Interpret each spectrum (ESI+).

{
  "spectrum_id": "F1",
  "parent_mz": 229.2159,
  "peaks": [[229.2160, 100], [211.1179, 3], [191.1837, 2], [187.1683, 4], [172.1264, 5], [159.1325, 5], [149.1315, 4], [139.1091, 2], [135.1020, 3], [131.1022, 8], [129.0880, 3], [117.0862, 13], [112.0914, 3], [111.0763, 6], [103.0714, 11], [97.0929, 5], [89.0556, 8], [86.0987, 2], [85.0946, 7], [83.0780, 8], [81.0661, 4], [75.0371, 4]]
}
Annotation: Main product ions: 187.1683 C11H23O2+, 149.1315 C11H17+. Tentative composition C14H29O2+. RT 5.1 min.

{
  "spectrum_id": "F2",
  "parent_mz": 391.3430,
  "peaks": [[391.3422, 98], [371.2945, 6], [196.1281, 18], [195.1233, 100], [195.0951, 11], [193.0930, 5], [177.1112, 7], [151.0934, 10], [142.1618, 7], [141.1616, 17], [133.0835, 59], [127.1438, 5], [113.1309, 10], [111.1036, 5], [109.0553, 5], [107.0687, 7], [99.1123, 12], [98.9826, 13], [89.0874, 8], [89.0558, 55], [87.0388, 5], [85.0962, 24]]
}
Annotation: Tentative composition C22H47O5+. This scan alone may not settle the call. RT 5.1 min.

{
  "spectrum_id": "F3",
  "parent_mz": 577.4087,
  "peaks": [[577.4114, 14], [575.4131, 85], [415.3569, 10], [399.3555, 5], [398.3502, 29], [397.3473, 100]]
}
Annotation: Tentative composition C34H57O7+. This scan alone may not settle the call. RT 5.1 min.

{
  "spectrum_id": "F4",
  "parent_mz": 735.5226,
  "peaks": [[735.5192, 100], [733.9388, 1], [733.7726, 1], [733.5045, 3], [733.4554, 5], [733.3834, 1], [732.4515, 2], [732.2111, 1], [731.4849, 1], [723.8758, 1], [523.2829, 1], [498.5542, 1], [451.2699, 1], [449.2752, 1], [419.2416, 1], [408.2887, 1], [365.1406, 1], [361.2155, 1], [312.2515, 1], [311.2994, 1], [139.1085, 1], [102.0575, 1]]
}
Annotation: Tentative composition C37H76NaO12+. This ion alone may not settle the call. RT 5.1 min.

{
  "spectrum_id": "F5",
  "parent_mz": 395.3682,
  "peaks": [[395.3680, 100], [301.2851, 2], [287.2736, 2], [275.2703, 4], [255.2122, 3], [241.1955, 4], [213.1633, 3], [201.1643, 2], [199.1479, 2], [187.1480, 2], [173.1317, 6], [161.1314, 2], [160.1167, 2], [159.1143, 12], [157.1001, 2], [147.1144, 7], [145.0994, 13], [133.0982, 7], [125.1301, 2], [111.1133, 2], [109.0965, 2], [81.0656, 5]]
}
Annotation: Assigned ions: 275.2703 C20H35+, 255.2122 C19H27+, 241.1955 C18H25+, 173.1317 C13H17+, 147.1144 C11H15+, 145.0994 C11H13+. Tentative composition C29H47+. Class: Steroids and steroid derivatives. (p = 0.88). RT 5.2 min.
Chance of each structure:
- Ikshusterol, CCC(CCC(C)C1CCC2C3C(O)C=C4CC(O)CCC4(C)C3CCC12C)C(C)C as [M+H-2H2O]+ (19%)
- Stigmast-4-ene-3,6-diol, CCC(CCC(C)C1CCC2C3CC(O)C4=CC(O)CCC4(C)C3CCC12C)C(C)C as [M+H-2H2O]+ (4%)
- CCC(CCC(C)C1CCC2C3C=CC4=CC=CCC4(C)C3CCC12C)C(C)C as [M+H]+ (4%)
- something else (73%)

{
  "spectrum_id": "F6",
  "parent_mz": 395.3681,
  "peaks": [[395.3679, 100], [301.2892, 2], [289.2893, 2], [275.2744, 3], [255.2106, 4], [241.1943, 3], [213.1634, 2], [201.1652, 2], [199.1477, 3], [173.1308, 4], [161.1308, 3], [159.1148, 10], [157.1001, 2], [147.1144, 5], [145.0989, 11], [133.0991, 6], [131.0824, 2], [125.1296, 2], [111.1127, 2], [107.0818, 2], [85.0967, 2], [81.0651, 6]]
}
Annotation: Assigned ions: 159.1148 C12H15+, 145.0989 C11H13+, 133.0991 C10H13+. Tentative composition C29H47+. (p = 0.88). RT 5.2 min.
Chance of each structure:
- Ikshusterol, CCC(CCC(C)C1CCC2C3C(O)C=C4CC(O)CCC4(C)C3CCC12C)C(C)C as [M+H-2H2O]+ (19%)
- Stigmast-4-ene-3,6-diol, CCC(CCC(C)C1CCC2C3CC(O)C4=CC(O)CCC4(C)C3CCC12C)C(C)C as [M+H-2H2O]+ (4%)
- CCC(CCC(C)C1CCC2C3C=CC4=CC=CCC4(C)C3CCC12C)C(C)C as [M+H]+ (4%)
- something else (73%)

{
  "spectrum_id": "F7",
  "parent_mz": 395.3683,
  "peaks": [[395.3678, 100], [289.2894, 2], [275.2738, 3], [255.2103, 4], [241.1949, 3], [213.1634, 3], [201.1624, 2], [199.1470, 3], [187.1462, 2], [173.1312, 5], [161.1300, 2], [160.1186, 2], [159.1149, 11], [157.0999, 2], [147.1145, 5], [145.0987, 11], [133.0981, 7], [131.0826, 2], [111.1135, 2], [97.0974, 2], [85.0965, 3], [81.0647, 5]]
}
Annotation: Assigned ions: 255.2103 C19H27+, 173.1312 C13H17+, 159.1149 C12H15+, 147.1145 C11H15+. Tentative composition C29H47+. (p = 0.88). RT 5.2 min.
Chance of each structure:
- Ikshusterol, CCC(CCC(C)C1CCC2C3C(O)C=C4CC(O)CCC4(C)C3CCC12C)C(C)C as [M+H-2H2O]+ (19%)
- Stigmast-4-ene-3,6-diol, CCC(CCC(C)C1CCC2C3CC(O)C4=CC(O)CCC4(C)C3CCC12C)C(C)C as [M+H-2H2O]+ (4%)
- CCC(CCC(C)C1CCC2C3C=CC4=CC=CCC4(C)C3CCC12C)C(C)C as [M+H]+ (4%)
- something else (73%)

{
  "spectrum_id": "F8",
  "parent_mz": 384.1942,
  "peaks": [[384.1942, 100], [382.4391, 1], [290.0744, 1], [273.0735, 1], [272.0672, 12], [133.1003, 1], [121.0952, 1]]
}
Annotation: Tentatively Octocrylene, CCCCC(CC)COC(=O)C(C#N)=C(c1ccccc1)c1ccccc1 (C24H27NO2, [M+Na]+). This scan alone may not settle the call. (p = 0.68). RT 5.2 min.
Chance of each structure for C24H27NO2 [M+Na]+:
- Octocrylene, CCCCC(CC)COC(=O)C(C#N)=C(c1ccccc1)c1ccccc1 (68%)
- octan-2-yl 2-cyano-3,3-diphenylprop-2-enoate, CCCCCCC(C)OC(=O)C(C#N)=C(c1ccccc1)c1ccccc1 (4%)
- something else (28%)

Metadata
Organism: Homo sapiens
Instrument: maXis
Study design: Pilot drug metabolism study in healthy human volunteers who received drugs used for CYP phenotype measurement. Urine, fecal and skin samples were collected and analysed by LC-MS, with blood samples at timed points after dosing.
This injection: material: skin; clinical group: healthy
Study: DrugMetabolism
